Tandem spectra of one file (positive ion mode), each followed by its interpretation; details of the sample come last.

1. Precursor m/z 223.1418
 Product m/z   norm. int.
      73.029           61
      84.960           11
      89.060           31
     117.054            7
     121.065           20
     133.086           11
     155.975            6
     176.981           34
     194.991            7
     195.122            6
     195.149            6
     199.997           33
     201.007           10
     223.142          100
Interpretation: Likely formula C10H20N2O2 ([M+Na]+, ion C10H20N2NaO2+). Likely class: Carboxylic acids and derivatives. Another ion of the same compound would help confirm this. Retention time: 1.1 min.
Fragment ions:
- 223.142 precursor
- 121.065 C8H9O+
- 73.029 C3H5O2+

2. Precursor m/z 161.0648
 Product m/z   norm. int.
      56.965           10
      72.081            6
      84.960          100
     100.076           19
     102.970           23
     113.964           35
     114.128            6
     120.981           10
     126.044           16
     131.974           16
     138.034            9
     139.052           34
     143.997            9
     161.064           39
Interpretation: No confident formula. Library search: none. Retention time: 1.1 min.

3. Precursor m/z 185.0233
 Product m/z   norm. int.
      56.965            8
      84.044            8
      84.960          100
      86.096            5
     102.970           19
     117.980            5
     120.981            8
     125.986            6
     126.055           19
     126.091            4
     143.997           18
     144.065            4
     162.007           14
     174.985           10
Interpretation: Likely calcium adduct ion: CaC5H9N2O3+. Retention time: 1.1 min.

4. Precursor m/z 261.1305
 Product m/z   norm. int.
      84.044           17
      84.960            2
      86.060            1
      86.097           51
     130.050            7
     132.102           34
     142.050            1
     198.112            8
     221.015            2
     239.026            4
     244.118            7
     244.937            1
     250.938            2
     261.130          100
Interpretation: By mass alone: 132.102 C6H14NO2+, 86.097 C5H12N+, 84.044 C4H6NO+. No confident formula. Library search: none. Retention time: 1.1 min.

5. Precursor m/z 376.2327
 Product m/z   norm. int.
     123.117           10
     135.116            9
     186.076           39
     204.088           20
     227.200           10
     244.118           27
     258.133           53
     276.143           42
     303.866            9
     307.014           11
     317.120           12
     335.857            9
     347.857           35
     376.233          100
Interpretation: By mass alone: 135.116 C10H15+, 123.117 C9H15+. No confident formula. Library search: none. Retention time: 1.1 min.

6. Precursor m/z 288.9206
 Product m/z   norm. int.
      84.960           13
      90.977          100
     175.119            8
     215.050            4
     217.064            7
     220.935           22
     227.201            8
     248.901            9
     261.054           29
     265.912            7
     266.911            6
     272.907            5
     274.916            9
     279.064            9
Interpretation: Likely inorganic or metal-containing ion. Retention time: 1.1 min.

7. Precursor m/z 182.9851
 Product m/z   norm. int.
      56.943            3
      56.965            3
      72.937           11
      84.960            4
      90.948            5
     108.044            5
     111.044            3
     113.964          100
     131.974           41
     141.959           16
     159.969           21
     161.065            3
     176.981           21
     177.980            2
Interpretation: Likely inorganic or metal-containing ion. Retention time: 1.1 min.

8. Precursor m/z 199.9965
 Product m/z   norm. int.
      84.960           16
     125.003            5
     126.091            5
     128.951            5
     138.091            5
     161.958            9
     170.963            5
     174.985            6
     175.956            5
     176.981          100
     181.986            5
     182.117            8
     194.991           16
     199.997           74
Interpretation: Likely inorganic or metal-containing ion. Retention time: 1.1 min.

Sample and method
Organism or sample type: Homo sapiens
MS platform: Q Exactive
Study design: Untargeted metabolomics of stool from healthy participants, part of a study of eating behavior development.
This injection: material: stool; clinical group: healthy; extract: ethanol-water (9:1); method: C18 RP-UHPLC, Q Exactive, positive mode
Title: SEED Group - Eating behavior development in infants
Keywords: Metabolomics
